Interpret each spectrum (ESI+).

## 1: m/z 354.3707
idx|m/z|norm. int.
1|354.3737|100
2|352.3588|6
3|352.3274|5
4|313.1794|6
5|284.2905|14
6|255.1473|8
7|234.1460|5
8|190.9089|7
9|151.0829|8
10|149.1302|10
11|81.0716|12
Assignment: Ion formula probably C23H48NO+. A better scan would help confirm this. Observed at 8.7 min.

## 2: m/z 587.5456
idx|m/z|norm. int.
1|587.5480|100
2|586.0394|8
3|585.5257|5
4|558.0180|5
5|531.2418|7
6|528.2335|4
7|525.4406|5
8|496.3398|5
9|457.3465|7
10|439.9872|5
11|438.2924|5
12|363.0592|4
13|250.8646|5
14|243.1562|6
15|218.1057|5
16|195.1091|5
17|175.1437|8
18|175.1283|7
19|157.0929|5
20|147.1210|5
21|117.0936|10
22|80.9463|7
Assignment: Ion formula probably C36H72N2NaO2+. Another ion of the same compound would help confirm this. Observed at 9.1 min.

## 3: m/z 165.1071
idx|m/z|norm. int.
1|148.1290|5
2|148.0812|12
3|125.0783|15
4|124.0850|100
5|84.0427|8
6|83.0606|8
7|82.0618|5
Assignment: Precursor loses NH3 to 148.0812. Formula: undetermined. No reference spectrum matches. Observed at 9.6 min.

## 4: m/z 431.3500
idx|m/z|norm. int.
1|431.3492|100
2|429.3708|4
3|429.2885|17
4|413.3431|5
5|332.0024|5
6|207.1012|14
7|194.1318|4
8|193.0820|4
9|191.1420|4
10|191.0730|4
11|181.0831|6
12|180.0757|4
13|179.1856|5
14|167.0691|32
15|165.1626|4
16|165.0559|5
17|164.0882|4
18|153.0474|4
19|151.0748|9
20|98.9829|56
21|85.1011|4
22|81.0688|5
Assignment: The ion is C28H47O3+. A better scan would help confirm this. Observed at 9.2 min.

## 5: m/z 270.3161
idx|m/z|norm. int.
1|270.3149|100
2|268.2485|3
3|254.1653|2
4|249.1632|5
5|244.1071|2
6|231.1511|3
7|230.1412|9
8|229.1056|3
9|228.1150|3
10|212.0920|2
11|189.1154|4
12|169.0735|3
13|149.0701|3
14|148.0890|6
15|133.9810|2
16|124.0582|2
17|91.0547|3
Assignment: Ion formula probably C18H40N+. A better scan would help confirm this. Observed at 9.5 min.

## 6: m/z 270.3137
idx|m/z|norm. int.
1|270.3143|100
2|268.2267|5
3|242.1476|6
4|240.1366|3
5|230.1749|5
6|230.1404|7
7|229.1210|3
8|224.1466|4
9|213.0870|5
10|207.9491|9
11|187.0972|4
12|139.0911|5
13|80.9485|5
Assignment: Ion formula probably C18H40N+. A better scan would help confirm this. Observed at 9.2 min.

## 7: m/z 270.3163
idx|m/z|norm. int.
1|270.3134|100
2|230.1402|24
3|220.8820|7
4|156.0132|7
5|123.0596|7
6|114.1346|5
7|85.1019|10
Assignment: Ion formula probably C18H40N+. Observed at 8.7 min.

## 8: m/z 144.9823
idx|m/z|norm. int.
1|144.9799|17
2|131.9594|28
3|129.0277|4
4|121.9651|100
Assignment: Likely inorganic or metal-containing ion. Estimated probability 0.80. Observed at 9.6 min.

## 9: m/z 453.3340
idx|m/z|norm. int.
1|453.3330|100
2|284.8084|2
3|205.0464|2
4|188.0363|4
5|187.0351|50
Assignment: The ion is C30H45O3+. A better scan would help confirm this. Observed at 9.2 min.

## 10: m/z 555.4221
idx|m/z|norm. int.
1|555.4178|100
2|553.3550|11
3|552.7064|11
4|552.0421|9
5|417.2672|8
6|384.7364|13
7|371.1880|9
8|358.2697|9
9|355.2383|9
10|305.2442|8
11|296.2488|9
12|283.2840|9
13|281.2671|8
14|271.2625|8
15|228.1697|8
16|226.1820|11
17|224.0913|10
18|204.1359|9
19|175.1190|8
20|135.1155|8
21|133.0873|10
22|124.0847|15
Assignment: The ion is C30H60NaO7+. A better scan would help confirm this. Observed at 8.7 min.

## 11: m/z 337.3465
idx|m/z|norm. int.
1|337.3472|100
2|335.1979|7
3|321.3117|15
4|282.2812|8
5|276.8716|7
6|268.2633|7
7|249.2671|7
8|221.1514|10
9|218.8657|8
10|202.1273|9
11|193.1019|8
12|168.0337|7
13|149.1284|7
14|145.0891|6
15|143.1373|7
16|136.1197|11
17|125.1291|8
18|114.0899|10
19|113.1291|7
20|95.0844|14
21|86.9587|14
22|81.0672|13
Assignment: The ion is C23H45O+. A better scan would help confirm this. Observed at 8.7 min.

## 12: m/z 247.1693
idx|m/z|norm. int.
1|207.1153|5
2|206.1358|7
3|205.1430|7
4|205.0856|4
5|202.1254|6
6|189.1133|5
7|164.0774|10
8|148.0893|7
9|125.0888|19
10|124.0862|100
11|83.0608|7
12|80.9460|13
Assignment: Ion formula probably C16H23O2+. A better scan would help confirm this. Some main peaks are unassigned, so the spectrum may be mixed. Observed at 9.6 min.

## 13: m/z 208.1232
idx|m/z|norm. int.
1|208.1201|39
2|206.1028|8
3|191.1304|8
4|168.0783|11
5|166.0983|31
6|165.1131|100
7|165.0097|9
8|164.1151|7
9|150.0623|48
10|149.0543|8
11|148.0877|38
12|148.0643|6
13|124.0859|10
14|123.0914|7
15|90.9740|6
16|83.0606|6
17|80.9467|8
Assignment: Formula: undetermined. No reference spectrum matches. Observed at 9.3 min.

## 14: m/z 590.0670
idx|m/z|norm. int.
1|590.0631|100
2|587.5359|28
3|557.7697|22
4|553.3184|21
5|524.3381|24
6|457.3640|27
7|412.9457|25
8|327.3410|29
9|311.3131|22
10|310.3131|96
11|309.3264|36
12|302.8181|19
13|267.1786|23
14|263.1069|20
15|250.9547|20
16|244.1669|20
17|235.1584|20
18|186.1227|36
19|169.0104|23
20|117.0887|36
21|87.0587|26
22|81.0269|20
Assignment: Likely inorganic or metal-containing ion. A better scan would help confirm this. Estimated probability 0.73. Observed at 8.9 min.

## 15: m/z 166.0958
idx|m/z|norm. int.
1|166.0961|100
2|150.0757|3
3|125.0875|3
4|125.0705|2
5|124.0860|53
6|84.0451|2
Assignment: Precursor loses C2H2O to 124.0860. Peaks explained: 125.0705 C6H9N2O+, 124.0860 C6H10N3+, 84.0451 C4H6NO+. Ion C8H12N3O+, likely [M+H]+ of C8H11N3O; structure open. Estimated probability 0.88. Observed at 8.7 min.
Chance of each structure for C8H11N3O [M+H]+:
8% CC(=O)Nc1ccc(C)c(N)n1 (in silico)
4% CC(=O)Nc1cc(C)cc(N)n1 (in silico)
3% CC(=O)Nc1nc(N)ccc1C (in silico)
85% none of these

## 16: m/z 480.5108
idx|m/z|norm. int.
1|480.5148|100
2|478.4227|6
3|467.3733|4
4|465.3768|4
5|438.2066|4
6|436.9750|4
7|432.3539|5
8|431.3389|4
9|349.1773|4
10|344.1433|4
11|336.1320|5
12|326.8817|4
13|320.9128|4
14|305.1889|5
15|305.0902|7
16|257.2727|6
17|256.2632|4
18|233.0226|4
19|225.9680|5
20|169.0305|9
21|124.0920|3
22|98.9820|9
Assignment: Ion formula probably C32H66NO+. A better scan would help confirm this. Observed at 9.5 min.

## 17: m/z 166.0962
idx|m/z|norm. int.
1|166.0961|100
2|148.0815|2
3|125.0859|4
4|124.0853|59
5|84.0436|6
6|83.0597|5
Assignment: Precursor loses C2H2O to 124.0853. Ion formula probably C8H12N3O+. A better scan would help confirm this. Observed at 9.5 min.

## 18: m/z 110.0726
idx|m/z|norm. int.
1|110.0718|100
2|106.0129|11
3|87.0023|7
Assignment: Ion formula probably C5H8N3+. Observed at 9.5 min.

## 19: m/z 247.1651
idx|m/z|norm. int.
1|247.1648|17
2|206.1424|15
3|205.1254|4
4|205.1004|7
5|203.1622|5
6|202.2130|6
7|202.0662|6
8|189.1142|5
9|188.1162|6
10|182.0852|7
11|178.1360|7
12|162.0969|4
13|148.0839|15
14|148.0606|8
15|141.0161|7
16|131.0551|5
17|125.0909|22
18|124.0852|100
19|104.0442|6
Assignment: The ion is C12H19N6+. A better scan would help confirm this. Some main peaks are unassigned, so the spectrum may be mixed. Observed at 9.3 min.

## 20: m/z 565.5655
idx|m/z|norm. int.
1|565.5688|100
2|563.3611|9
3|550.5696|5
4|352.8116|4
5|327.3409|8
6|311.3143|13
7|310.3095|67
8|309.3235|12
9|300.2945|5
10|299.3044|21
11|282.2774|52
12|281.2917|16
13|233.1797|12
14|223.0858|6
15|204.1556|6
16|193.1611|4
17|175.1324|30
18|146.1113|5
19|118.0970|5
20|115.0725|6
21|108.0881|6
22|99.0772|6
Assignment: Peaks explained: 310.3095 C20H40NO+, 299.3044 C18H39N2O+, 282.2774 C18H36NO+. Ion formula probably C36H73N2O2+. Estimated probability 0.61. Observed at 9.0 min.
Chance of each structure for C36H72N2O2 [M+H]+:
37% N-[2-(hexadecanoylamino)ethyl]octadecanamide, CCCCCCCCCCCCCCCCCC(=O)NCCNC(=O)CCCCCCCCCCCCCCC
6% N-[4-(hexadecanoylamino)butyl]hexadecanamide, CCCCCCCCCCCCCCCC(=O)NCCCCNC(=O)CCCCCCCCCCCCCCC
57% none of these

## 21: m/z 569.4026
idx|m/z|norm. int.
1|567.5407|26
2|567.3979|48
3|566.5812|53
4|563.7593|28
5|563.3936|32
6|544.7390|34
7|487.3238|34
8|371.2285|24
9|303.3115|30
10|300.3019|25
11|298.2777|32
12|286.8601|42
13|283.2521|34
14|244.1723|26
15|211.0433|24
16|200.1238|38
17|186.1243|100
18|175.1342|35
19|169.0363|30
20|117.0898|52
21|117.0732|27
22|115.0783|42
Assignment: Ion formula probably C30H58NaO8+. A better scan would help confirm this. Some main peaks are unassigned, so the spectrum may be mixed. Observed at 8.8 min.

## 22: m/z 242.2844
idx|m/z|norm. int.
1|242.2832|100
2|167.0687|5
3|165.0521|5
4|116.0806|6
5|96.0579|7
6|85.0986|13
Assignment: The ion is C16H36N+. Observed at 8.8 min.

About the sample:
Source: Homo sapiens
Instrument: maXis
Study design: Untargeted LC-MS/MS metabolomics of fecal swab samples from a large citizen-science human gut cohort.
Clinical group: unhealthy (not otherwise specified)
Material: feces
Extract: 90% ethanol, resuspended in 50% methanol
Study: AmericanGut3K dataset
Accession: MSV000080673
